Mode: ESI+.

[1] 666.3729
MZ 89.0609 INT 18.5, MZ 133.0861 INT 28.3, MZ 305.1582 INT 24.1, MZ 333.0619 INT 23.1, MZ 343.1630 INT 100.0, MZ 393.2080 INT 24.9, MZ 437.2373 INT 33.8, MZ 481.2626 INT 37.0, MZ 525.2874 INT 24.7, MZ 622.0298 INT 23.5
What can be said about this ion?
By mass alone: 133.0861 C6H13O3+. Possible markers: 133.0861 (polyethylene glycol unit). Elutes at 4.5 min.

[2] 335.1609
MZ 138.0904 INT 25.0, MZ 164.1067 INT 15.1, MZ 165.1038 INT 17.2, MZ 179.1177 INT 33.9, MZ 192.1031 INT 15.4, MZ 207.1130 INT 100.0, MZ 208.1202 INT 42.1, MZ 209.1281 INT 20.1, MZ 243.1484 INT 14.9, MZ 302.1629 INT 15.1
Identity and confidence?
Likely formula C17H22N2O5 ([M+H]+, ion C17H23N2O5+). Elutes at 4.6 min.
Assigned peaks: 164.1067 = C10H14NO+; 165.1038 = C9H13N2O+; 179.1177 = C10H15N2O+; 192.1031 = C11H14NO2+; 207.1130 = C11H15N2O2+

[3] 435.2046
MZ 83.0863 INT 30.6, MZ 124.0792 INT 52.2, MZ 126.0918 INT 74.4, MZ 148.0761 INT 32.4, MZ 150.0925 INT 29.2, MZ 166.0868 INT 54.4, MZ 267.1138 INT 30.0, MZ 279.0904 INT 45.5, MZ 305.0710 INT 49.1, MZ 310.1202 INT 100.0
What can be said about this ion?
By mass alone: 126.0918 C7H12NO+, 83.0863 C6H11+. Elutes at 4.9 min.

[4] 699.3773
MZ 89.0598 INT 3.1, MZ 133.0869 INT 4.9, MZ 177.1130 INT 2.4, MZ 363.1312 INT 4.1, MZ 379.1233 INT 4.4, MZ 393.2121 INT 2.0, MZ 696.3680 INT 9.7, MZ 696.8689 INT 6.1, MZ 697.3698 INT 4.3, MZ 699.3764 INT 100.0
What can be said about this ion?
By mass alone: 133.0869 C6H13O3+, 89.0598 C4H9O2+. Possible markers: 133.0869 (polyethylene glycol unit), 89.0598 (polyethylene glycol unit). Elutes at 4.5 min.

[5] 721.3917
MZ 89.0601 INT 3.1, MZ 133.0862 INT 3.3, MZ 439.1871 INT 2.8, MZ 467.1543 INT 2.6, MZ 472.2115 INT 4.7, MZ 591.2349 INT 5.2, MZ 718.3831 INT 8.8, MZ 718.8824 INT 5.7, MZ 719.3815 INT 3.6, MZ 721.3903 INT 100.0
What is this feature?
By mass alone: 133.0862 C6H13O3+, 89.0601 C4H9O2+. Possible markers: 133.0862 (polyethylene glycol unit), 89.0601 (polyethylene glycol unit). Elutes at 4.6 min.

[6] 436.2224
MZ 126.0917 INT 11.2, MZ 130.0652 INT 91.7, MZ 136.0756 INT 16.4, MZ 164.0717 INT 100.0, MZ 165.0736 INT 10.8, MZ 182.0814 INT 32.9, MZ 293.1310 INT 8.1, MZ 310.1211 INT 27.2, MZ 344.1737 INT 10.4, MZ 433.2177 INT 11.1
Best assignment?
Best ion formula, uncertain: C25H30N3O4+. Elutes at 5.0 min.
Assigned peaks: 126.0917 = C7H12NO+; 130.0652 = C9H8N+; 136.0756 = C8H10NO+; 164.0717 = C9H10NO2+; 182.0814 = C9H12NO3+; 310.1211 = C19H18O4+•; 344.1737 = C19H24N2O4+•

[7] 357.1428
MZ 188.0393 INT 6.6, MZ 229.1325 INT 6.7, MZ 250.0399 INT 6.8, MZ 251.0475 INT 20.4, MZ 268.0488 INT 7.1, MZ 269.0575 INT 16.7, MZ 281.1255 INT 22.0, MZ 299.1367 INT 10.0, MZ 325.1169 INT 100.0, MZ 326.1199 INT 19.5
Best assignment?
Mass differences fit CH4O to 325.1169. Elutes at 4.5 min.

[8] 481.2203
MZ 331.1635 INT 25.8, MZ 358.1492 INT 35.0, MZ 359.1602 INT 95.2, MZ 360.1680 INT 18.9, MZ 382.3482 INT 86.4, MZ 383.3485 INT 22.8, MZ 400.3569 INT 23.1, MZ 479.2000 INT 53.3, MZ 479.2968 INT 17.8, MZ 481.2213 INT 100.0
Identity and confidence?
Not annotated. Elutes at 5.0 min.

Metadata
Species: Homo sapiens
MS platform: maXis
Study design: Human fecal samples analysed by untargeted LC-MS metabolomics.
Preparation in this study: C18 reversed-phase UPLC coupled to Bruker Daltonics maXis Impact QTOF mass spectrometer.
Material: feces
Method: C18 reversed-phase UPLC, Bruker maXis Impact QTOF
Data set: ONR - Human- QTOF
Keywords: human, fecal
